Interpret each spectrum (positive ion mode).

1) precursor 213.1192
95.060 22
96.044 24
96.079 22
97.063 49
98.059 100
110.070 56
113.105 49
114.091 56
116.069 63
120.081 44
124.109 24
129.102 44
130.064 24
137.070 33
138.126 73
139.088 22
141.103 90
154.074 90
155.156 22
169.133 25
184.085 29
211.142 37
Tentative composition C5H17N4O5+. Possibly formed in the source. Much of the strong signal is not assigned to this ion. RT 1.9 min.

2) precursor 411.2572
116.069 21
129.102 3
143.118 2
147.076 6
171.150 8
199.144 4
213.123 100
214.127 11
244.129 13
Likely CC(C)C(N)C(=O)NC(C(=O)N1CCCC1C(=O)N1CCCC1C(=O)O)C(C)C or a close isomer (C20H34N4O5, [M+H]+). Likely class: Polypeptides. RT 2.1 min.
Chance of each structure for C20H34N4O5 [M+H]+: CC(C)C(N)C(=O)NC(C(=O)N1CCCC1C(=O)N1CCCC1C(=O)O)C(C)C: 0.76 | none of these: 0.24
Fragment ions: 116.069 C5H10NO2+ | 147.076 C5H11N2O3+ | 171.150 C9H19N2O+ | 199.144 C10H19N2O2+ | 213.123 C10H17N2O3+ loss of C10H18N2O2

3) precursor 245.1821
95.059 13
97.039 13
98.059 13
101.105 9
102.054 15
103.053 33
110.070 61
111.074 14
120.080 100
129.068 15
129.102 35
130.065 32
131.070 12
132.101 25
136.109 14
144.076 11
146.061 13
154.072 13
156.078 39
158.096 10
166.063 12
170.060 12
Small ions: 102.054 C4H8NO2+, 101.105 C5H13N2+. Tentative formulas, best first: C12H25N2O3+, score 0.16. RT 2.4 min.

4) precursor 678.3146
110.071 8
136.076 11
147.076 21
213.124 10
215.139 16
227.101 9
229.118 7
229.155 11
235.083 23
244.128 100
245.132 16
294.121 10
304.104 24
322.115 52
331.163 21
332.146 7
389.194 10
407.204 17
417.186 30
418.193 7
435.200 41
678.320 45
Tentative composition C29H44N9O10+. RT 2.4 min.
Fragment ions: 110.071 C5H8N3+ | 136.076 C8H10NO+ | 147.076 C5H11N2O3+ | 678.320 C29H44N9O10+ (precursor)

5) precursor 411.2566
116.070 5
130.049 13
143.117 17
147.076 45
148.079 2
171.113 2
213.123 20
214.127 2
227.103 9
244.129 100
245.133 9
Ion C20H35N4O5+, likely [M+H]+ of C20H34N4O5; structure open. RT 1.9 min.
Chance of each structure for C20H34N4O5 [M+H]+: CC(C)C(N)C(=O)NC(C(=O)N1CCCC1C(=O)N1CCCC1C(=O)O)C(C)C: 0.16 | none of these: 0.84
Fragment ions: 116.070 C5H10NO2+ | 130.049 C5H8NO3+ | 143.117 C7H15N2O+ | 147.076 C5H11N2O3+ | 213.123 C10H17N2O3+ loss of C10H18N2O2 | 227.103 C10H15N2O4+ loss of C10H20N2O

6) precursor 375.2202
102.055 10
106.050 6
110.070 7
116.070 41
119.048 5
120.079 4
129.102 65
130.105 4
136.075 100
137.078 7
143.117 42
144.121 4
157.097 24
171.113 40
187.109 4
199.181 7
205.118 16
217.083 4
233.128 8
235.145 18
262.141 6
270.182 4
Tentative composition C16H31N4O6+. This scan alone may not settle the call. RT 2.0 min.
Fragment ions: 102.055 C4H8NO2+ | 106.050 C3H8NO3+ | 110.070 C5H8N3+ | 116.070 C5H10NO2+ | 119.048 C8H7O+ | 136.075 C8H10NO+ | 143.117 C7H15N2O+ | 157.097 C7H13N2O2+ | 171.113 C8H15N2O2+ | 199.181 C11H23N2O+ loss of C5H8N2O5 | 205.118 C8H17N2O4+ loss of C8H14N2O2 | 233.128 C13H17N2O2+ loss of C3H14N2O4 | 235.145 C13H19N2O2+ loss of C3H12N2O4

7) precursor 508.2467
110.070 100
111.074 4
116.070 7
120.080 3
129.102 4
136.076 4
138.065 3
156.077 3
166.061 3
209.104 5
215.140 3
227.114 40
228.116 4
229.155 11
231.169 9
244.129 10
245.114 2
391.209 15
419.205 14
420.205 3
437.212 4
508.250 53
Ion C22H34N7O7+, likely [M+H]+ of C22H33N7O7; structure open. Likely class: Polypeptides. RT 1.9 min.
Chance of each structure for C22H33N7O7 [M+H]+: CCC(C)C(NC(=O)CNC(=O)C1CCC(=O)N1)C(=O)NC(Cc1cnc[nH]1)C(=O)NC(C)C(=O)O (in silico): 0.21 | none of these: 0.79
Fragment ions: 110.070 C5H8N3+ | 116.070 C5H10NO2+ | 231.169 C11H23N2O3+ | 437.212 C19H29N6O6+ loss of C3H5NO | 508.250 C22H34N7O7+ (precursor)

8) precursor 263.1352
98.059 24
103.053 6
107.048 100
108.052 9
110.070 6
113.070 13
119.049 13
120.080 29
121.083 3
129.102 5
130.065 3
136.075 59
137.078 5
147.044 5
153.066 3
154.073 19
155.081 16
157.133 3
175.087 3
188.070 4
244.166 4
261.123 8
Tentative formulas, best first: C14H19N2O3+, score 0.18. RT 2.0 min.

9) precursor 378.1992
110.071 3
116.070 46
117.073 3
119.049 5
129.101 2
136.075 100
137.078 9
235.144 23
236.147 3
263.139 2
Likely Tyr-Val-Pro, CC(C)C(NC(=O)C(N)Cc1ccc(O)cc1)C(=O)N1CCCC1C(=O)O or a close isomer (C19H27N3O5, [M+H]+). Likely class: Carboxylic acids and derivatives. RT 2.4 min.
Chance of each structure for C19H27N3O5 [M+H]+: Tyr-Val-Pro, CC(C)C(NC(=O)C(N)Cc1ccc(O)cc1)C(=O)N1CCCC1C(=O)O: 0.79 | none of these: 0.21
Fragment ions: 116.070 C5H10NO2+ | 119.049 C8H7O+ | 136.075 C8H10NO+

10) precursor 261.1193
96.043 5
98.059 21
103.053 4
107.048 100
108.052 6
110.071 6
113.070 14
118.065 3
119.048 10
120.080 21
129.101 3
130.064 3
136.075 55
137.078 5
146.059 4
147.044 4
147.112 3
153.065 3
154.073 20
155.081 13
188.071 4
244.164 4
Likely cyclo(tyrosyl-prolyl), O=C1NC(Cc2ccc(O)cc2)C(=O)N2CCCC12 or a close isomer (C14H16N2O3, [M+H]+). Likely class: Carboxylic acids and derivatives. RT 1.9 min.
Chance of each structure for C14H16N2O3 [M+H]+: cyclo(tyrosyl-prolyl), O=C1NC(Cc2ccc(O)cc2)C(=O)N2CCCC12: 0.86 | O=C1NC2CCCN(C2=O)C1Cc1ccc(O)cc1: 0.04 | none of these: 0.10
Fragment ions: 96.043 C5H6NO+ loss of C9H11NO2 | 98.059 C5H8NO+ loss of C9H9NO2 | 107.048 C7H7O+ loss of C7H10N2O2 | 113.070 C5H9N2O+ loss of C9H8O2 | 119.048 C8H7O+ loss of C6H10N2O2 | 136.075 C8H10NO+ loss of C6H7NO2 | 146.059 C9H8NO+ loss of C5H9NO2 | 155.081 C7H11N2O2+ loss of C7H6O | 188.071 C11H10NO2+ loss of C3H7NO

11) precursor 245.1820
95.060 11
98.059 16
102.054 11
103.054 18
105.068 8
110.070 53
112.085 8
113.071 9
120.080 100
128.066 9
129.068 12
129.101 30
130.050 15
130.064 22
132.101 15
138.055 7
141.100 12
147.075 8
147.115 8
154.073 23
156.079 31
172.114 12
Unknown. RT 2.2 min.

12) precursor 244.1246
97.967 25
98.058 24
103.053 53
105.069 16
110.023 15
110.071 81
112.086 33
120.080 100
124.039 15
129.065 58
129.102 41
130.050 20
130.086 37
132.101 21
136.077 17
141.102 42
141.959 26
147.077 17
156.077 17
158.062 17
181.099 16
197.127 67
Unassigned. RT 1.7 min.

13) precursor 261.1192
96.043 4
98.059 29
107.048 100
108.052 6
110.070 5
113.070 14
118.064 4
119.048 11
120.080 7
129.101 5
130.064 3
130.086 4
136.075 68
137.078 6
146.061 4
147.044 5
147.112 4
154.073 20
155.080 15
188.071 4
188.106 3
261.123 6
Likely cyclo(tyrosyl-prolyl), O=C1NC(Cc2ccc(O)cc2)C(=O)N2CCCC12 or a close isomer (C14H16N2O3, [M+H]+). Likely class: Carboxylic acids and derivatives. RT 1.7 min.
Chance of each structure for C14H16N2O3 [M+H]+: cyclo(tyrosyl-prolyl), O=C1NC(Cc2ccc(O)cc2)C(=O)N2CCCC12: 0.86 | O=C1NC2CCCN(C2=O)C1Cc1ccc(O)cc1: 0.04 | none of these: 0.10
Fragment ions: 96.043 C5H6NO+ loss of C9H11NO2 | 98.059 C5H8NO+ loss of C9H9NO2 | 107.048 C7H7O+ loss of C7H10N2O2 | 113.070 C5H9N2O+ loss of C9H8O2 | 119.048 C8H7O+ loss of C6H10N2O2 | 130.086 C6H12NO2+ loss of C8H5NO | 136.075 C8H10NO+ loss of C6H7NO2 | 147.044 C9H7O2+ loss of C5H10N2O | 155.080 C7H11N2O2+ loss of C7H6O | 261.123 C14H17N2O3+ (precursor)

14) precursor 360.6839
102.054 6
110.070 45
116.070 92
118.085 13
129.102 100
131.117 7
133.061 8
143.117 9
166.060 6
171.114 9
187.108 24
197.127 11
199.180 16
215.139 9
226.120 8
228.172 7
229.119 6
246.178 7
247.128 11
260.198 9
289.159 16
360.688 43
Small ions: 118.085 C5H12NO2+, 116.070 C5H10NO2+, 102.054 C4H8NO2+. RT 2.2 min.

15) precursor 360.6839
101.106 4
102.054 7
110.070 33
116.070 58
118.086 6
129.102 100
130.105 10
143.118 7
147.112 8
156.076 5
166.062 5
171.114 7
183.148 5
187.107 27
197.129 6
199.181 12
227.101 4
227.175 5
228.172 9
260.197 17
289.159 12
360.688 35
Small ions: 118.086 C5H12NO2+, 116.070 C5H10NO2+, 102.054 C4H8NO2+. RT 2.3 min.

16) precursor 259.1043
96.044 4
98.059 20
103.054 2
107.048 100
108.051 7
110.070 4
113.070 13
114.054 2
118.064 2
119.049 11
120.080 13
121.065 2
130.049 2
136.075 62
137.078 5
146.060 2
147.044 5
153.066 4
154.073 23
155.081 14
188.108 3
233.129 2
Tentative formulas, best first: C14H15N2O3+, score 0.23. RT 2.0 min.

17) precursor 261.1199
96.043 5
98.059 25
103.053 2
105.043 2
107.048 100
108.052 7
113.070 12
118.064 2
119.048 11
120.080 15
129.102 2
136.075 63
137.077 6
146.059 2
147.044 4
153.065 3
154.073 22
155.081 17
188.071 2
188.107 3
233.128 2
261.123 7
Likely cyclo(tyrosyl-prolyl), O=C1NC(Cc2ccc(O)cc2)C(=O)N2CCCC12 or a close isomer (C14H16N2O3, [M+H]+). Likely class: Carboxylic acids and derivatives. RT 2.3 min.
Chance of each structure for C14H16N2O3 [M+H]+: cyclo(tyrosyl-prolyl), O=C1NC(Cc2ccc(O)cc2)C(=O)N2CCCC12: 0.87 | O=C1NC2CCCN(C2=O)C1Cc1ccc(O)cc1: 0.04 | none of these: 0.09
Fragment ions: 96.043 C5H6NO+ loss of C9H11NO2 | 98.059 C5H8NO+ loss of C9H9NO2 | 107.048 C7H7O+ loss of C7H10N2O2 | 113.070 C5H9N2O+ loss of C9H8O2 | 119.048 C8H7O+ loss of C6H10N2O2 | 136.075 C8H10NO+ loss of C6H7NO2 | 155.081 C7H11N2O2+ loss of C7H6O | 261.123 C14H17N2O3+ (precursor)

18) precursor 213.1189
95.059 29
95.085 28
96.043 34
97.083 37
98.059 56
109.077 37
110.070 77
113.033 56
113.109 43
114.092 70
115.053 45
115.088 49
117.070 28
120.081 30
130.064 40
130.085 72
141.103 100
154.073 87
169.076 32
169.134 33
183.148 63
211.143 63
Small ions: 109.077 C6H9N2+. RT 2.1 min.

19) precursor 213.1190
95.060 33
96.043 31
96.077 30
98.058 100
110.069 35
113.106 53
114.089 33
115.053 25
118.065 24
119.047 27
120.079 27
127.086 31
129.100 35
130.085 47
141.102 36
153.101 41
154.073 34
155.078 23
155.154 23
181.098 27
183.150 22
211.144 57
Tentative composition C5H17N4O5+. Possibly formed in the source. Much of the strong signal is not assigned to this ion. RT 2.0 min.

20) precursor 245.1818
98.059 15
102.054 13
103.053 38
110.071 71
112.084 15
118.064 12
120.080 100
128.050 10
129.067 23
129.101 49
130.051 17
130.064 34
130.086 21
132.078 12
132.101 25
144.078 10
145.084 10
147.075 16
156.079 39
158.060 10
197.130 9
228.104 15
Tentative formulas, best first: C12H25N2O3+, score 0.17. RT 2.3 min.

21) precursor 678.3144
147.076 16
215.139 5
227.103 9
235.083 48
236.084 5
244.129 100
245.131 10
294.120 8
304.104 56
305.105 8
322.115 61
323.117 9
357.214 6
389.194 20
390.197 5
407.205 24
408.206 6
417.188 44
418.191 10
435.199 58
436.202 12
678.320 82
Tentative composition C29H44N9O10+. RT 2.3 min.
Fragment ions: 147.076 C5H11N2O3+ | 678.320 C29H44N9O10+ (precursor)

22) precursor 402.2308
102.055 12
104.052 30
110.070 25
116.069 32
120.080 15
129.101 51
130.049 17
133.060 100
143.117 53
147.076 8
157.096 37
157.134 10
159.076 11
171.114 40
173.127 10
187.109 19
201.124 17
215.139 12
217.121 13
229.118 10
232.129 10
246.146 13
Small ions: 157.134 C8H17N2O+, 116.069 C5H10NO2+, 102.055 C4H8NO2+. RT 1.9 min.

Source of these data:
Organism: Photorhabdus or Xenorhabdus
Instrument: impact
Preparation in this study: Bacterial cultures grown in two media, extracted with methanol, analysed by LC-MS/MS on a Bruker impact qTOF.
Sample metadata: method: Bruker impact qTOF LC-MS/MS; extract: methanol; material: bacterial culture extract
Data set: PhotoXeno Thai screen
